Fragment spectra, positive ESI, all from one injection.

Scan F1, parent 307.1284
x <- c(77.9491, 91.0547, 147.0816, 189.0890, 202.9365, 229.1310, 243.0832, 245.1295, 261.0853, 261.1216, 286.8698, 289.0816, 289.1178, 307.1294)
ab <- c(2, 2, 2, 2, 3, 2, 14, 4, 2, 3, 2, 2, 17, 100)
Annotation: Best ion formula, uncertain: C15H19N2O5+. A better scan would help confirm this. RT = 1.7 min

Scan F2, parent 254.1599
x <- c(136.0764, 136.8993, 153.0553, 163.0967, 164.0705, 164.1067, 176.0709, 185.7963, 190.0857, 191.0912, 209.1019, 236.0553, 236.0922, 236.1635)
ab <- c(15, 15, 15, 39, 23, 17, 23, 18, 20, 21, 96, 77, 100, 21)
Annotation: Mass differences fit C2H7N to 209.1019, C3H9NO2 to 163.0967. By mass alone: 163.0967 C7H15O4+, 136.0764 C8H10NO+. RT = 1.9 min

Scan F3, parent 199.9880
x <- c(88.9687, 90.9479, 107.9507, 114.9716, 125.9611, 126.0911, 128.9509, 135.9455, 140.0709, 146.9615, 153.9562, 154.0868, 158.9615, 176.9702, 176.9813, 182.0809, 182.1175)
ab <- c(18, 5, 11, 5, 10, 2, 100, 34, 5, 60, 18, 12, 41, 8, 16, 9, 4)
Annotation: Likely inorganic or metal-containing ion. Estimated probability 0.80. RT = 1.9 min

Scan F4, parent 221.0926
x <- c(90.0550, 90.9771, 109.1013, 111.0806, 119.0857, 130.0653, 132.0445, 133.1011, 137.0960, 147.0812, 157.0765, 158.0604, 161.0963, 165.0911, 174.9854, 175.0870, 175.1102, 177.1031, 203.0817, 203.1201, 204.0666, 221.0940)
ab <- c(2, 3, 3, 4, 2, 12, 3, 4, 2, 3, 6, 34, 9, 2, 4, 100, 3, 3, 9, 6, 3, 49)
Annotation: [M+H]+ of C11H12N2O3; best candidate, uncertain: Oxindolylalanine, NC(CC1C(=O)Nc2ccccc21)C(=O)O. Estimated probability 0.61. RT = 1.9 min.
Annotated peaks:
  130.0653 C9H8N+ (C2H5NO3 lost)
  157.0765 C10H9N2+ (CH2O2 + H2O lost)
  158.0604 C10H8NO+ (CH5NO2 lost)
  175.0870 C10H11N2O+ (CH2O2 lost)
  203.0817 C11H11N2O2+ (H2O lost)
  221.0940 precursor
Structure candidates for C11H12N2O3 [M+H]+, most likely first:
  Oxindolylalanine, NC(CC1C(=O)Nc2ccccc21)C(=O)O: 0.61
  O=C(O)C1CC2c3ccccc3NOC2N1: 0.04
  2-(3-amino-2-oxo-3,4-dihydro-1H-quinolin-4-yl)acetic acid, NC1C(=O)Nc2ccccc2C1CC(=O)O: 0.04
  O=C(O)C1CC2(O)c3ccccc3NC2N1: 0.03
  other: 0.28

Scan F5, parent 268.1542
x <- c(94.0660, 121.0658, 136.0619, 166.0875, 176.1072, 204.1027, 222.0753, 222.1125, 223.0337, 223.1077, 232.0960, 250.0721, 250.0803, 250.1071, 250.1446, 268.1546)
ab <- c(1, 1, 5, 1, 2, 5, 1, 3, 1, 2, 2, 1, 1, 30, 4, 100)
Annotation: Ion formula C14H22NO4+; adduct and structure open. This ion alone may not settle the call. RT = 1.9 min

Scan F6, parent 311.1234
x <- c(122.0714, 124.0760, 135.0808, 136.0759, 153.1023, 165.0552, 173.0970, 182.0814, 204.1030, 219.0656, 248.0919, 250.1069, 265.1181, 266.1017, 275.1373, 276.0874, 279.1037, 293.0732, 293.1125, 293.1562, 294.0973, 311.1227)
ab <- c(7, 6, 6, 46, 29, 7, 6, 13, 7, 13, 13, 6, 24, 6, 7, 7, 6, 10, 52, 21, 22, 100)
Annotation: Likely formula C14H18N2O6 ([M+H]+, ion C14H19N2O6+). Estimated probability 0.71. RT = 1.9 min.
Annotated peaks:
  124.0760 C7H10NO+
  135.0808 C9H11O+
  136.0759 C8H10NO+
  153.1023 C8H13N2O+
  165.0552 C9H9O3+
  173.0970 C12H13O+
  182.0814 C9H12NO3+
  204.1030 C12H14NO2+
  219.0656 C12H11O4+ (C2H8N2O2 lost)
  248.0919 C13H14NO4+ (CH5NO2 lost)
  250.1069 C13H16NO4+ (CH3NO2 lost)
  265.1181 C13H17N2O4+ (CH2O2 lost)
  276.0874 C14H14NO5+ (H2O + NH3 lost)
  294.0973 C14H16NO6+ (NH3 lost)
  311.1227 precursor

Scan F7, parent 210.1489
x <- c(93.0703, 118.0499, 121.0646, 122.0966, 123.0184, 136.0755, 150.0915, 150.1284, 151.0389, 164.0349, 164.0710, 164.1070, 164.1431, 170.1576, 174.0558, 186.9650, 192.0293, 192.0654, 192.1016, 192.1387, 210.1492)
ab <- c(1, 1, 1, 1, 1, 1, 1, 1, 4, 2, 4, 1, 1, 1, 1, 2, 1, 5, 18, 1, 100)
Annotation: Ion formula C12H20NO2+; adduct and structure open. A better scan would help confirm this. RT = 1.9 min

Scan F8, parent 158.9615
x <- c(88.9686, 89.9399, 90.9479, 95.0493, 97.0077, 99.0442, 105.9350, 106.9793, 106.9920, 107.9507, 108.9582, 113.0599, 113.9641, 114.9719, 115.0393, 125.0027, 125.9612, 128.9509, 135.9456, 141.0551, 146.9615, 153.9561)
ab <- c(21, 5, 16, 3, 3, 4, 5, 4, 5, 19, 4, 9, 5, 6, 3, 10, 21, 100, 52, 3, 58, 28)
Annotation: Likely inorganic or metal-containing ion. Estimated probability 0.80. RT = 2.0 min

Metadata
Source given for the study: environmental samples
Instrument: Q-Exactive
Preparation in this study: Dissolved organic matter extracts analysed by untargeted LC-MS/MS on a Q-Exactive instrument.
Method: Q-Exactive LC-MS/MS
Material: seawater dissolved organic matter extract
Study: DOM Scripps Pier - 02162016
Tags: dissolved organic matter, metabolomics, non-targted LC-MS/MS
MassIVE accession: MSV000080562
